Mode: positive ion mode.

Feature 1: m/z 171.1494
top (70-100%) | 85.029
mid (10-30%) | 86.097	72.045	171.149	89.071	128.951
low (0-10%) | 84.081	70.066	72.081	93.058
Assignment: Ion formula probably C9H19N2O+. This scan alone may not settle the call. Some main peaks are unassigned, so the spectrum may be mixed. RT = 30 s

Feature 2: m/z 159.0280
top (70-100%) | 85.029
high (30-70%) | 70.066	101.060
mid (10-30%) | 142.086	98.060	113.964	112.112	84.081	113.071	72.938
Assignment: Mass differences fit C2H2O3 to 85.029. Low-mass fragments fit 85.029 C4H5O2+. No formula scored well. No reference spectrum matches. RT = 29 s

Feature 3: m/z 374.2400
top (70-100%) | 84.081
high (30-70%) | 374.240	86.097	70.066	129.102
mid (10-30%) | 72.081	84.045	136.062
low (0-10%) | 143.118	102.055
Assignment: Ion C16H32N5O5+, likely [M+H]+ of C16H31N5O5; structure open. RT = 31 s.
Peak formulas, by exact mass: 70.066 C4H8N+ | 72.081 C4H10N+ | 84.045 C4H6NO+ | 84.081 C5H10N+ | 86.097 C5H12N+ | 102.055 C4H8NO2+ | 129.102 C6H13N2O+ | 143.118 C7H15N2O+ | 374.240 precursor

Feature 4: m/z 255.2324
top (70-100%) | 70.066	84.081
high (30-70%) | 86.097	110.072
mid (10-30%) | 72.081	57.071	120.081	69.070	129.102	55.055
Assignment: Low-mass fragments fit 69.070 C5H9+, 57.071 C4H9+, 55.055 C4H7+. No formula scored well. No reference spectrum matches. RT = 35 s

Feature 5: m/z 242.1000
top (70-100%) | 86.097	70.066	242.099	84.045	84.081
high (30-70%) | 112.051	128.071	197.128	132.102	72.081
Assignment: Ion C9H17NNaO5+, likely [M+Na]+ of C9H17NO5; structure open. RT = 39 s.
Possible structures for C9H17NO5 [M+Na]+ (probability): pantothenic acid, CC(C)(CO)C(O)C(=O)NCCC(=O)O, p=0.12 | 3-[(2,4-dihydroxy-4-methylpentanoyl)amino]propanoic acid, CC(C)(O)CC(O)C(=O)NCCC(=O)O, p=0.05 | none of these, p=0.83
Peak formulas, by exact mass: 70.066 C4H8N+ | 72.081 C4H10N+ | 84.045 C4H6NO+ | 84.081 C5H10N+ | 86.097 C5H12N+ | 128.071 C6H10NO2+ | 132.102 C6H14NO2+ | 242.099 precursor

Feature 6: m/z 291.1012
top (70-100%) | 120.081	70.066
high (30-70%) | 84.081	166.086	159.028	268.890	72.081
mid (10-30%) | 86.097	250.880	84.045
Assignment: Low-mass fragments fit 120.081 C8H10N+, 86.097 C5H12N+, 84.081 C5H10N+, 84.045 C4H6NO+, 72.081 C4H10N+, 70.066 C4H8N+. Formula candidates: C11H19N2O5S+ (score 0.14, explains 73%). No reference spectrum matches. RT = 34 s

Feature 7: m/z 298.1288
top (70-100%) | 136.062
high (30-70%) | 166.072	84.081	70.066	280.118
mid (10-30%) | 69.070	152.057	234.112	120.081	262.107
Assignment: The ion is C14H20NO6+. This scan alone may not settle the call. RT = 33 s.
Peak formulas, by exact mass: 69.070 C5H9+ | 70.066 C4H8N+ | 84.081 C5H10N+ | 120.081 C8H10N+ | 152.057 C4H10NO5+ | 166.072 C5H12NO5+ | 234.112 C13H16NO3+ | 262.107 C14H16NO4+ | 280.118 C14H18NO5+

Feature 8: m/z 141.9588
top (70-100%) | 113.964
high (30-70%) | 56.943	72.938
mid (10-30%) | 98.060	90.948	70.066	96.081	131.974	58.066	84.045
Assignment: Likely iron adduct ion: FeC3H4NO2+. RT = 37 s

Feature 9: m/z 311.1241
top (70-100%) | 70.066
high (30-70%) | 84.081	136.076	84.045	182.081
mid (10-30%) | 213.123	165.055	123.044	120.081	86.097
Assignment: [M+H]+ of C14H18N2O6; probably alpha-Glutamyl-Tyrosine, NC(CCC(=O)O)C(=O)NC(Cc1ccc(O)cc1)C(=O)O or a near isomer. RT = 35 s.
Possible structures for C14H18N2O6 [M+H]+ (probability): Glutamyltyrosine, NC(CCC(=O)NC(Cc1ccc(O)cc1)C(=O)O)C(=O)O, p=0.25 | alpha-Glutamyl-Tyrosine, NC(CCC(=O)O)C(=O)NC(Cc1ccc(O)cc1)C(=O)O, p=0.06 | none of these, p=0.69
Peak formulas, by exact mass: 70.066 C4H8N+ | 84.045 C4H6NO+ | 84.081 C5H10N+ | 86.097 C5H12N+ | 120.081 C8H10N+ | 123.044 C7H7O2+ | 136.076 C8H10NO+ | 165.055 C9H9O3+ | 182.081 C9H12NO3+ | 213.123 C10H17N2O3+

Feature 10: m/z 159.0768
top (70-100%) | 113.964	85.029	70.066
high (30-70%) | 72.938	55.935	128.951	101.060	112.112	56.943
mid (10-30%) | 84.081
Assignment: The ion is C6H11N2O3+. This scan alone may not settle the call. Some main peaks are unassigned, so the spectrum may be mixed. RT = 34 s

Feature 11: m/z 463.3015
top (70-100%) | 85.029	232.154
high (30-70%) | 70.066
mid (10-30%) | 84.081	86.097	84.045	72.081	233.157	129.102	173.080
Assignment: Tentatively the lipid CAR 4:0 (C11H21NO4, [2M+H]+). This ion alone may not settle the call. RT = 38 s.
Peak formulas, by exact mass: 70.066 C4H8N+ | 72.081 C4H10N+ | 84.045 C4H6NO+ | 84.081 C5H10N+ | 85.029 C4H5O2+ | 86.097 C5H12N+ | 129.102 C6H13N2O+ | 173.080 C8H13O4+ | 232.154 C11H22NO4+

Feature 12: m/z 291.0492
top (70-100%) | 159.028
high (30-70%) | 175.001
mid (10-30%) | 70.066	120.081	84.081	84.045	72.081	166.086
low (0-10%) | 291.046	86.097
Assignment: Tentatively Deoxyinosine, O=c1[nH]cnc2c1ncn2C1CC(O)C(CO)O1 or a related isomer (C10H12N4O4, [M+K]+). This ion alone may not settle the call. RT = 29 s.
Peak formulas, by exact mass: 70.066 C4H8N+ | 72.081 C4H10N+ | 84.045 C4H6NO+ | 84.081 C5H10N+ | 120.081 C8H10N+ | 166.086 C9H12NO2+ | 175.001 C5H4KN4O+

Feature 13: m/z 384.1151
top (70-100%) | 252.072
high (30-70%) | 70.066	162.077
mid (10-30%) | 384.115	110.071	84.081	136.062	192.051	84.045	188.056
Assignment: [M+H]+ of C14H17N5O8, probably S-N6-succinyladenosine, O=C(O)CC(Nc1ncnc2c1ncn2C1OC(CO)C(O)C1O)C(=O)O. RT = 38 s.
Possible structures for C14H17N5O8 [M+H]+ (probability): S-N6-succinyladenosine, O=C(O)CC(Nc1ncnc2c1ncn2C1OC(CO)C(O)C1O)C(=O)O, p=0.85 | none of these, p=0.15
Peak formulas, by exact mass: 70.066 C4H8N+ | 84.045 C4H6NO+ | 84.081 C5H10N+ | 110.071 C5H8N3+ | 384.115 precursor

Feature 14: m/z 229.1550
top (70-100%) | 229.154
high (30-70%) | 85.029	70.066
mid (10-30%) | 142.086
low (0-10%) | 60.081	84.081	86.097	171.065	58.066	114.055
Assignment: Ion formula probably C11H21N2O3+. RT = 32 s.
Possible structures for C11H20N2O3 [M]+ (probability): Tmap, CC(C(=O)N1CCCC1C(=O)[O-])[N+](C)(C)C, p=0.15 | none of these, p=0.85
Peak formulas, by exact mass: 58.066 C3H8N+ | 60.081 C3H10N+ | 70.066 C4H8N+ | 84.081 C5H10N+ | 85.029 C4H5O2+ | 86.097 C5H12N+ | 114.055 C5H8NO2+ | 142.086 C7H12NO2+ | 229.154 precursor

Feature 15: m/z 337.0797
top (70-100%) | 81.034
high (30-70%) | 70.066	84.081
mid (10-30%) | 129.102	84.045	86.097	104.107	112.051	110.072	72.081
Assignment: Low-mass fragments fit 112.051 C4H6N3O+, 110.072 C5H8N3+, 104.107 C5H14NO+, 86.097 C5H12N+, 84.081 C5H10N+, 84.045 C4H6NO+, 81.034 C5H5O+, 72.081 C4H10N+, 70.066 C4H8N+. No formula scored well. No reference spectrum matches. RT = 32 s

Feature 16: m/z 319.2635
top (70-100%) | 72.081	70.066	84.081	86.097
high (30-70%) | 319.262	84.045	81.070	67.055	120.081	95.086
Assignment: Low-mass fragments fit 95.086 C7H11+, 86.097 C5H12N+, 84.081 C5H10N+, 84.045 C4H6NO+, 81.070 C6H9+, 72.081 C4H10N+, 70.066 C4H8N+, 67.055 C5H7+. No formula scored well. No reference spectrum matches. RT = 35 s

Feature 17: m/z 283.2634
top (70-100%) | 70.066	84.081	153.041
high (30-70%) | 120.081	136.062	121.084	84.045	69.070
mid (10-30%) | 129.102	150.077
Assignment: Low-mass fragments fit 70.066 C4H8N+, 69.070 C5H9+. No formula scored well. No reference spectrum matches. RT = 39 s

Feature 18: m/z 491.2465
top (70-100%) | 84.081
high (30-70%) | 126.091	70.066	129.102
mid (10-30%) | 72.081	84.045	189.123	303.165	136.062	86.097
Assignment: Low-mass fragments fit 86.097 C5H12N+, 84.081 C5H10N+, 84.045 C4H6NO+, 72.081 C4H10N+, 70.066 C4H8N+. No formula scored well. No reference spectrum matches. RT = 29 s

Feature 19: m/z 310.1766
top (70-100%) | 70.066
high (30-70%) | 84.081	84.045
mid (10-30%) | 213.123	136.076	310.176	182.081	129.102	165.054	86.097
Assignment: Tentatively Pro-Pro-Pro, O=C(O)C1CCCN1C(=O)C1CCCN1C(=O)C1CCCN1 or a related isomer (C15H23N3O4, [M+H]+). Class: Polypeptides. RT = 32 s.
Possible structures for C15H23N3O4 [M+H]+ (probability): Pro-Pro-Pro, O=C(O)C1CCCN1C(=O)C1CCCN1C(=O)C1CCCN1, p=0.67 | none of these, p=0.33
Peak formulas, by exact mass: 70.066 C4H8N+ | 84.045 C4H6NO+ | 84.081 C5H10N+ | 86.097 C5H12N+ | 129.102 C6H13N2O+ | 136.076 C8H10NO+ | 165.054 C9H9O3+ | 182.081 C9H12NO3+ | 213.123 C10H17N2O3+ | 310.176 precursor

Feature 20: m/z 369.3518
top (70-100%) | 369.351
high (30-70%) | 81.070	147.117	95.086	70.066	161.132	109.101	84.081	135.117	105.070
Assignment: Low-mass fragments fit 161.132 C12H17+, 147.117 C11H15+, 135.117 C10H15+, 109.101 C8H13+, 105.070 C8H9+, 95.086 C7H11+, 84.081 C5H10N+, 81.070 C6H9+, 70.066 C4H8N+. No formula scored well. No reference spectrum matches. RT = 35 s

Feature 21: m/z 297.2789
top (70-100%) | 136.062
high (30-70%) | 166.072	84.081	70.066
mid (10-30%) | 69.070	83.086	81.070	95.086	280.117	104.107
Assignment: Low-mass fragments fit 95.086 C7H11+, 84.081 C5H10N+, 83.086 C6H11+, 81.070 C6H9+, 70.066 C4H8N+, 69.070 C5H9+. No formula scored well. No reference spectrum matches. RT = 30 s

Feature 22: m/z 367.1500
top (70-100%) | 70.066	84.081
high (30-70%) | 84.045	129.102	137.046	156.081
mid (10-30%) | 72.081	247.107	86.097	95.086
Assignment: Ion formula probably C17H23N2O7+. This scan alone may not settle the call. RT = 30 s.
Peak formulas, by exact mass: 70.066 C4H8N+ | 72.081 C4H10N+ | 84.045 C4H6NO+ | 84.081 C5H10N+ | 86.097 C5H12N+ | 95.086 C7H11+ | 129.102 C6H13N2O+ | 137.046 C4H9O5+ | 156.081 C11H10N+ | 247.107 C13H15N2O3+

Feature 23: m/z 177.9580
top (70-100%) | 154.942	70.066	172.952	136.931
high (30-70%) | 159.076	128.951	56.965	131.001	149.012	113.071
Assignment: No formula scored well. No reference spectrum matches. RT = 39 s

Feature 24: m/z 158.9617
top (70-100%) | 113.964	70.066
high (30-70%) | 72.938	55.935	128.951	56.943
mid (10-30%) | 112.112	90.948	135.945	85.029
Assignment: Likely iron adduct ion: FeC3H5NO3+. RT = 37 s

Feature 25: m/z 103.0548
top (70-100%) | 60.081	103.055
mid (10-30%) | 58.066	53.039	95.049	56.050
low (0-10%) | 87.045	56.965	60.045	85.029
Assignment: Ion formula probably C8H7+. This spectrum alone may not be enough to confirm it. Some main peaks are unassigned, so the spectrum may be mixed. RT = 38 s

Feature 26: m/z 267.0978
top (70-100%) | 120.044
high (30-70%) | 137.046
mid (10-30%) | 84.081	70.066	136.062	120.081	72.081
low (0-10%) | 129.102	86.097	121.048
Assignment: [M+H]+ of C12H14N2O5, probably Aminobenzoyl-glutamate, Nc1ccc(C(=O)NC(CCC(=O)O)C(=O)O)cc1. RT = 38 s.
Possible structures for C12H14N2O5 [M+H]+ (probability): Aminobenzoyl-glutamate, Nc1ccc(C(=O)NC(CCC(=O)O)C(=O)O)cc1, p=0.73 | none of these, p=0.27
Peak formulas, by exact mass: 70.066 C4H8N+ | 72.081 C4H10N+ | 84.081 C5H10N+ | 120.044 C7H6NO+ | 120.081 C8H10N+ | 136.062 C4H10NO4+ | 137.046 C4H9O5+

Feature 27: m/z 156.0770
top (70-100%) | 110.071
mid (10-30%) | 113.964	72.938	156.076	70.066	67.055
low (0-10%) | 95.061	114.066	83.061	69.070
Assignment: [M+H]+ of C6H9N3O2, probably histidine, NC(Cc1c[nH]cn1)C(=O)O. RT = 31 s.
Possible structures for C6H9N3O2 [M+H]+ (probability): histidine, NC(Cc1c[nH]cn1)C(=O)O, p=0.84 | none of these, p=0.16
Peak formulas, by exact mass: 67.055 C5H7+ | 69.070 C5H9+ | 70.066 C4H8N+ | 83.061 C4H7N2+ | 95.061 C5H7N2+ | 110.071 C5H8N3+ histidine immonium | 114.066 C4H8N3O+ | 156.076 precursor

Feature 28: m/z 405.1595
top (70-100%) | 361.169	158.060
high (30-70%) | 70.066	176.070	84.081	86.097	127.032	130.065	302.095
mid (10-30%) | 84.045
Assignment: Formula candidates: C19H25N4O4S+ (score 0.50, explains 85%). The first would be C19H24N4O4S as [M+H]+. Under C19H25N4O4S+: fragment formulas: 361.169 C18H25N4O2S+, 176.070 C10H10NO2+, 158.060 C10H8NO+, 130.065 C9H8N+, 127.032 C5H7N2S+, 86.097 C5H12N+, 84.081 C5H10N+, 84.045 C4H6NO+, 70.066 C4H8N+. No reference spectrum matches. RT = 31 s

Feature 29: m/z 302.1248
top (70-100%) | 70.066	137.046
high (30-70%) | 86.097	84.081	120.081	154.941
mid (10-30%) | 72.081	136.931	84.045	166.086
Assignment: Low-mass fragments fit 120.081 C8H10N+, 86.097 C5H12N+, 84.081 C5H10N+, 84.045 C4H6NO+, 72.081 C4H10N+, 70.066 C4H8N+. No formula scored well. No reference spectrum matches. RT = 38 s

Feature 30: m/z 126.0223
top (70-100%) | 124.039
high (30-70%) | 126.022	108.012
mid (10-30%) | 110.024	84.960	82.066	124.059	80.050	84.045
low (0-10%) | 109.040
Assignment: Ion formula probably C2H8NO3S+. Some main peaks are unassigned, so the spectrum may be mixed. RT = 31 s

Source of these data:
Species: Mus musculus
Acquired on: Q Exactive Plus
Preparation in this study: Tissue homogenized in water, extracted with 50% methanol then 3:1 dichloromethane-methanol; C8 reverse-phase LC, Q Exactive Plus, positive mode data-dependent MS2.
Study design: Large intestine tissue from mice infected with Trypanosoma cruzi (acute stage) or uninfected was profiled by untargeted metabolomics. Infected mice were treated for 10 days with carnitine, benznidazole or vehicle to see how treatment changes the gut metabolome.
This injection: material: large intestine tissue; intestine segment position: B; time: 10 days of treatment; health: acute Chagas disease (T. cruzi infected); treatment: carnitine
Study: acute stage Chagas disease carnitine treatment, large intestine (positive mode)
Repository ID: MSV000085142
